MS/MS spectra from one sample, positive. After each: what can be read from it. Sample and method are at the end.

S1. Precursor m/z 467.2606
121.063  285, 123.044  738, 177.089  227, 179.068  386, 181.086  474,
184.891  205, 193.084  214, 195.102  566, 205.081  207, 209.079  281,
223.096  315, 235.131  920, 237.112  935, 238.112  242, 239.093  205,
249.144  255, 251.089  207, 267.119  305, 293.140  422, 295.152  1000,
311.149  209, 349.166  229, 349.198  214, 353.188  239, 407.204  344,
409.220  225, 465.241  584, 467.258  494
No confident formula. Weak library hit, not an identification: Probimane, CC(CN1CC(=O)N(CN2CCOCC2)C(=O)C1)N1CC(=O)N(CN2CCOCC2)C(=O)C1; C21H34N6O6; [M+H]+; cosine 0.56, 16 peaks. Retention 556 s.

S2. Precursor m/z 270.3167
95.089  28, 105.071  27, 119.087  31, 125.041  25, 131.001  37,
135.117  44, 139.010  37, 156.175  63 C10H22N+, 158.191  405 C10H24N+, 159.196  76,
270.316  1000 C18H40N+ precursor
Likely Dimethyldioctylammonium, CCCCCCCC[N+](C)(C)CCCCCCCC (C18H40N, [M]+). Likely class: Organonitrogen compounds. Confidence 0.80. Retention 371 s.
Structure candidates for C18H40N [M]+, most likely first: 0.80 Dimethyldioctylammonium, CCCCCCCC[N+](C)(C)CCCCCCCC; 0.20 other

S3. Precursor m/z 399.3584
95.088  31, 109.102  30, 296.254  20, 296.296  1000 C19H38NO+, 297.300  282,
298.302  25, 397.201  133
[M+H]+ of C23H46N2O3; probably pendecamaine, CCCCCCCCCCCCCCCC(=O)NCCC[N+](C)(C)CC(=O)[O-] or a near isomer. Likely class: Carboxylic acids and derivatives. Confidence 0.79. Retention 387 s.
Structure candidates for C23H46N2O3 [M+H]+, most likely first: 0.79 pendecamaine, CCCCCCCCCCCCCCCC(=O)NCCC[N+](C)(C)CC(=O)[O-]; 0.21 other

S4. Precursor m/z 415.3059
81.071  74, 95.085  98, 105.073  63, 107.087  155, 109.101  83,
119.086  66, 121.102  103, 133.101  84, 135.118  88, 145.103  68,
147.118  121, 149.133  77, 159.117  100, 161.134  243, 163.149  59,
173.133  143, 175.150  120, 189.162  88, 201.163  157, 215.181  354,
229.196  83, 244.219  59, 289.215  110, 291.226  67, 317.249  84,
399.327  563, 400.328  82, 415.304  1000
Fragments with one fitting formula: 161.134 C12H17+, 147.118 C11H15+, 145.103 C11H13+, 121.102 C9H13+, 107.087 C8H11+, 81.071 C6H9+. No confident formula. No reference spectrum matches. Retention 414 s.

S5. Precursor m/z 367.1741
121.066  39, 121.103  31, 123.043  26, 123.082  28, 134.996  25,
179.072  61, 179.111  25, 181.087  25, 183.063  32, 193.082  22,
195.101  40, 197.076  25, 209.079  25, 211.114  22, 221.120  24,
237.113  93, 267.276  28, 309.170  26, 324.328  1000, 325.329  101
Best ion formula, uncertain: C17H28NaO7+. This spectrum alone may not be enough to confirm it. Much of the strong signal is not assigned to this ion. Retention 441 s.

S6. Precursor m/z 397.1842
121.064  175 C6H10NaO+, 123.041  540, 125.020  97, 137.060  120, 158.965  152,
163.077  112 C10H11O2+, 179.068  296, 179.104  150 C9H16NaO2+, 181.083  355, 191.029  320,
193.085  267 C9H14NaO3+, 195.101  149 C9H16NaO3+, 197.078  145, 205.046  116, 207.100  138 C10H16NaO3+,
209.079  539, 211.093  103, 223.094  372 C10H16NaO4+, 235.130  143 C12H20NaO3+, 237.110  1000,
251.092  125 C11H16NaO5+, 267.123  163, 269.137  162 C12H22NaO5+, 307.159  91 C17H23O5+ loss of CH7NaO3, 323.139  88,
395.171  112, 395.206  246, 397.185  226 C18H30NaO8+ precursor
Likely formula C18H30O8 ([M+Na]+, ion C18H30NaO8+). A better scan would help confirm this. Confidence 0.88. Retention 720 s.

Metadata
Organism or sample type: Ceratotherium simum simum
Mass spectrometer: maXis
Study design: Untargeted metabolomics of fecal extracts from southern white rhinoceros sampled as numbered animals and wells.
Sample: method: C18 RP-UHPLC, positive mode, Bruker maXis Impact; material: feces; extract: methanol
Project: SD Zoo - TheWilds - Maxis
MassIVE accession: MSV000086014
